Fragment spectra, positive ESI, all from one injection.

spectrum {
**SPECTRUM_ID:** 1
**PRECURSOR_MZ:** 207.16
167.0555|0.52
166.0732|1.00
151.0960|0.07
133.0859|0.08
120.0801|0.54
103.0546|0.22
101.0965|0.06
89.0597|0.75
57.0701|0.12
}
Fragments with one fitting formula: 133.0859 C6H13O3+, 101.0965 C6H13O+, 89.0597 C4H9O2+, 57.0701 C4H9+. Often a marker: 89.0597 (polyethylene glycol unit); isomers are possible. Observed at 9.0 min.

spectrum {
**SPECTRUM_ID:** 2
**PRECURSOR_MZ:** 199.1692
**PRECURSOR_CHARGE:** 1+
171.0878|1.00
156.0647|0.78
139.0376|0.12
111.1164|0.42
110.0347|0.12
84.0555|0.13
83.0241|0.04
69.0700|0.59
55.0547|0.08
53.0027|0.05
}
Fragments with one fitting formula: 111.1164 C8H15+, 69.0700 C5H9+, 55.0547 C4H7+. Observed at 8.6 min.

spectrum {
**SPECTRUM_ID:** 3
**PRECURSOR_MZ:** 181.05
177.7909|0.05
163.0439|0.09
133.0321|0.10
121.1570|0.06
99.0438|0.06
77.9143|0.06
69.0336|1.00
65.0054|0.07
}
Fragments with one fitting formula: 99.0438 C5H7O2+, 69.0336 C4H5O+. Observed at 8.8 min.

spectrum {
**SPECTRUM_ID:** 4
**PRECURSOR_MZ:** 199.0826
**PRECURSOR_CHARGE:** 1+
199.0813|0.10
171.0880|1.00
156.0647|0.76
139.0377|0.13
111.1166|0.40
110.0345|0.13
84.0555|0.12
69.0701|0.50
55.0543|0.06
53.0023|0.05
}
Fragments with one fitting formula: 171.0880 C6H11N4O2+, 110.0345 C4H4N3O+, 84.0555 C3H6N3+, 69.0701 C5H9+, 55.0543 C4H7+. Observed at 8.5 min.

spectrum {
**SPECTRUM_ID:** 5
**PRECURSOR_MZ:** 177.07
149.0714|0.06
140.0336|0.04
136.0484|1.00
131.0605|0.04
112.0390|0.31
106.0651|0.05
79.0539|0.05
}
Unknown. Observed at 8.9 min.

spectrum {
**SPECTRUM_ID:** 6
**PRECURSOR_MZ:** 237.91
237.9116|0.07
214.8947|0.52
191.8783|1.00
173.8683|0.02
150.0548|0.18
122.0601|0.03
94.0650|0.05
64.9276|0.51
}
Likely inorganic or metal-containing ion. Confidence 0.80. Observed at 8.7 min.

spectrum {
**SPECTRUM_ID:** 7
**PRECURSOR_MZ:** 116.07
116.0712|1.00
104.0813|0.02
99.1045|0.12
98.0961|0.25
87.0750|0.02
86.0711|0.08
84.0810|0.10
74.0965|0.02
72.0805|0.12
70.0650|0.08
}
Fragments with one fitting formula: 86.0711 C3H8N3+, 84.0810 C5H10N+, 72.0805 C4H10N+, 70.0650 C4H8N+. Often a marker: 84.0810 (lysine or pipecolate immonium), 70.0650 (proline immonium); isomers are possible. Observed at 8.8 min.

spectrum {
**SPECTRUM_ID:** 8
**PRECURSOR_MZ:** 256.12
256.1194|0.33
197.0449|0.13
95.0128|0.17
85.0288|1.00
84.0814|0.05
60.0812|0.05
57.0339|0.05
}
Fragments with one fitting formula: 95.0128 C5H3O2+, 85.0288 C4H5O2+, 60.0812 C3H10N+, 57.0339 C3H5O+. Often a marker: 85.0288 (the acylcarnitine marker); isomers are possible. Observed at 8.4 min.

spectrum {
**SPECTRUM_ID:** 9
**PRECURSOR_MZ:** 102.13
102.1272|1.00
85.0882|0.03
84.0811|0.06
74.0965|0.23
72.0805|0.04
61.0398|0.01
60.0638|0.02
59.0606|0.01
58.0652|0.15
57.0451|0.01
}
Unknown. Observed at 8.8 min.

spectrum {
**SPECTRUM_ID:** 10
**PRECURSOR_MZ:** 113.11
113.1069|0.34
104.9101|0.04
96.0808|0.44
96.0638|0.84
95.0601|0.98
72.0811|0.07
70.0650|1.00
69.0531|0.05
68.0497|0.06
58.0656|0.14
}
Unassigned. Observed at 8.6 min.

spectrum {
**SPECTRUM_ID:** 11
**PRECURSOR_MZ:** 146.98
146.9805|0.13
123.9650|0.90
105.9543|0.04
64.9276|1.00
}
Likely inorganic or metal-containing ion. Confidence 0.80. Observed at 9.0 min.

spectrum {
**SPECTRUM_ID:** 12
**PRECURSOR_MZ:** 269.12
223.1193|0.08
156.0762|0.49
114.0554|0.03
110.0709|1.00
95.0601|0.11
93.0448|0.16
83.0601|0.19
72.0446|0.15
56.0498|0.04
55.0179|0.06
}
Fragments with one fitting formula: 110.0709 C5H8N3+, 95.0601 C5H7N2+, 83.0601 C4H7N2+, 55.0179 C3H3O+. Often a marker: 110.0709 (histidine immonium); isomers are possible. Observed at 8.7 min.

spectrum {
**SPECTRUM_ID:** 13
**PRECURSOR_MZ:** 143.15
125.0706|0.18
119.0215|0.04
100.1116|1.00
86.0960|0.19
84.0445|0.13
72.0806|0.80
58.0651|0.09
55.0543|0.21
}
The ion at 72.0806 would be the monomer if this is a proton-bound dimer. Observed at 8.4 min.

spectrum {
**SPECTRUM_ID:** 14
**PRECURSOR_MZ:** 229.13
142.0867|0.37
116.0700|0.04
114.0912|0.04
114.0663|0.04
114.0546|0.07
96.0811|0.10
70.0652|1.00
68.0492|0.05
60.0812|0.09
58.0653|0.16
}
Fragments with one fitting formula: 142.0867 C7H12NO2+, 114.0546 C5H8NO2+, 96.0811 C6H10N+, 70.0652 C4H8N+, 60.0812 C3H10N+, 58.0653 C3H8N+. Often a marker: 70.0652 (proline immonium); isomers are possible. Observed at 8.9 min.

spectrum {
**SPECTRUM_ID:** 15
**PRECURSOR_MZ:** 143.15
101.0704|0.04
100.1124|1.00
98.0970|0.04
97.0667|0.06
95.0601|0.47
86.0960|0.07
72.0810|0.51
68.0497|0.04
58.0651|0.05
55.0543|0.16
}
The ion at 72.0810 would be the monomer if this is a proton-bound dimer. Observed at 8.7 min.

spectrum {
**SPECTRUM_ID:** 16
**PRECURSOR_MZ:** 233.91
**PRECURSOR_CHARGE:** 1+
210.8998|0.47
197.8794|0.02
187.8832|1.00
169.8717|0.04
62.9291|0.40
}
Likely inorganic or metal-containing ion. Confidence 0.80. Observed at 8.4 min.

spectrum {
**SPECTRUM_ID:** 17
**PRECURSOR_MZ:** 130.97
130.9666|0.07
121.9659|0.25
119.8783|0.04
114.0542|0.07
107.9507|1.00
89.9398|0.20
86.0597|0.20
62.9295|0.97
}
Likely inorganic or metal-containing ion. Confidence 0.80. Observed at 8.4 min.

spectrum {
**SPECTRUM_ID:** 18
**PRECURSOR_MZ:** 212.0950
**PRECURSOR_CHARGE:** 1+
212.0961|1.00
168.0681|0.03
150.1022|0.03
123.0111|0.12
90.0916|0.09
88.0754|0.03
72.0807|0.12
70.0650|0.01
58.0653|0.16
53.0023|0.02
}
Fragments with one fitting formula: 150.1022 C8H12N3+, 90.0916 C4H12NO+, 88.0754 C4H10NO+, 72.0807 C4H10N+, 70.0650 C4H8N+, 58.0653 C3H8N+. Observed at 8.8 min.

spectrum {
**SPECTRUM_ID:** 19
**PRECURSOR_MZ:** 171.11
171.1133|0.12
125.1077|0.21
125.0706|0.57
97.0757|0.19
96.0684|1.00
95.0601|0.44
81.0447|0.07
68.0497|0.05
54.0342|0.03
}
Fragments with one fitting formula: 125.0706 C6H9N2O+, 97.0757 C5H9N2+, 95.0601 C5H7N2+. Observed at 8.6 min.

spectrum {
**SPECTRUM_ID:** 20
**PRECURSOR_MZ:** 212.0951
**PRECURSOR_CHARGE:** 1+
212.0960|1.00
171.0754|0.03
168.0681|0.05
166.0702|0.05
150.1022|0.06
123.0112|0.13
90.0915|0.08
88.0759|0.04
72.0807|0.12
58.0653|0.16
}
Fragments with one fitting formula: 150.1022 C8H12N3+, 90.0915 C4H12NO+, 88.0759 C4H10NO+, 72.0807 C4H10N+, 58.0653 C3H8N+. Observed at 8.6 min.

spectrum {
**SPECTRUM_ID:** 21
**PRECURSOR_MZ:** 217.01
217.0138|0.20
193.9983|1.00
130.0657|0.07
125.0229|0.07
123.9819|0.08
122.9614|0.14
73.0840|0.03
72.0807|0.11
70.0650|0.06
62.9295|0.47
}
Fragments with one fitting formula: 125.0229 C6H5O3+. Observed at 8.7 min.

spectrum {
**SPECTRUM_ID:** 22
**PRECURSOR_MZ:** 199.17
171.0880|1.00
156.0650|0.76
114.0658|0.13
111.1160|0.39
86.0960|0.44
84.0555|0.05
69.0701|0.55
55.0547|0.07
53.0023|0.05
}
Fragments with one fitting formula: 69.0701 C5H9+, 55.0547 C4H7+. Observed at 8.9 min.

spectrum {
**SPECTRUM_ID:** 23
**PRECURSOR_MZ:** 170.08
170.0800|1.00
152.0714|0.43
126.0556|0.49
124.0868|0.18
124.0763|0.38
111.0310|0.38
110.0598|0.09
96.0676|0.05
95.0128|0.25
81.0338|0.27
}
Fragments with one fitting formula: 124.0868 C6H10N3+, 110.0598 C6H8NO+, 95.0128 C5H3O2+, 81.0338 C5H5O+. Observed at 8.4 min.

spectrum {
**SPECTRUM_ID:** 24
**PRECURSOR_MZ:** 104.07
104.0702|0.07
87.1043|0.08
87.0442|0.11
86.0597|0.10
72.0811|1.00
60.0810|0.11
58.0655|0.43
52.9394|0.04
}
Fragments with one fitting formula: 87.0442 C4H7O2+, 86.0597 C4H8NO+, 72.0811 C4H10N+, 60.0810 C3H10N+, 58.0655 C3H8N+. Observed at 8.3 min.

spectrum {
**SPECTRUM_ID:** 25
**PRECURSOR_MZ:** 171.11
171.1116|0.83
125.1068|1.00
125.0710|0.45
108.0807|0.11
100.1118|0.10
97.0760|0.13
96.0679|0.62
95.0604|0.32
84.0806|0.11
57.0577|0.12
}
Fragments with one fitting formula: 125.0710 C6H9N2O+, 100.1118 C6H14N+, 97.0760 C5H9N2+, 95.0604 C5H7N2+. Observed at 8.8 min.

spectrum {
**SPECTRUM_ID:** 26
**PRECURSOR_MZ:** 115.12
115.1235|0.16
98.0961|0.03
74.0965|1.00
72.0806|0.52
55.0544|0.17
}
Not annotated. Observed at 8.4 min.

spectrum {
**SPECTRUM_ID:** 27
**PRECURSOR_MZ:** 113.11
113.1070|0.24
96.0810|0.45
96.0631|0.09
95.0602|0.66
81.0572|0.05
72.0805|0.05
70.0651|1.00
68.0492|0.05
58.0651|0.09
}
Unassigned. Observed at 8.8 min.

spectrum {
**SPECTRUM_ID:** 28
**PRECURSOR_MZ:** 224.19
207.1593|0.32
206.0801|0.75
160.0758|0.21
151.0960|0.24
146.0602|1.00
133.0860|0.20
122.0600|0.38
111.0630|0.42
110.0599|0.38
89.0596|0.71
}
Not annotated. Observed at 8.9 min.

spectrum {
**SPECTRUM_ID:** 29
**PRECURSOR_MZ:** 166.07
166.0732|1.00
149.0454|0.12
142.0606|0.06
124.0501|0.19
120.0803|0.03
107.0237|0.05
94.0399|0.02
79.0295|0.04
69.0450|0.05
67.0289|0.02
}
Fragments with one fitting formula: 149.0454 C6H5N4O+, 124.0501 C5H6N3O+, 120.0803 C8H10N+, 107.0237 C5H3N2O+, 69.0450 C3H5N2+, 67.0289 C3H3N2+. Observed at 8.9 min.

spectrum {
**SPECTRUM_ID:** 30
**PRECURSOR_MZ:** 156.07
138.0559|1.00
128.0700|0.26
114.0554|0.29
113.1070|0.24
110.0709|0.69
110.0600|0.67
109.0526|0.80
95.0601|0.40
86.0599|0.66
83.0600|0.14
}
Fragments with one fitting formula: 95.0601 C5H7N2+, 83.0600 C4H7N2+. Observed at 8.5 min.

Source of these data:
Source: Homo sapiens
Instrument: Q Exactive
Study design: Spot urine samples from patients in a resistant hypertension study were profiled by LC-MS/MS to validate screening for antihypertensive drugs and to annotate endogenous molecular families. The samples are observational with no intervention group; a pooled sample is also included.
Sample metadata: extract: chloroform/methanol/water (1:3:1); method: pHILIC, Q Exactive, positive mode MS/MS; material: urine; smoking: ExSmoker; clinical group: resistant hypertension patients
Study: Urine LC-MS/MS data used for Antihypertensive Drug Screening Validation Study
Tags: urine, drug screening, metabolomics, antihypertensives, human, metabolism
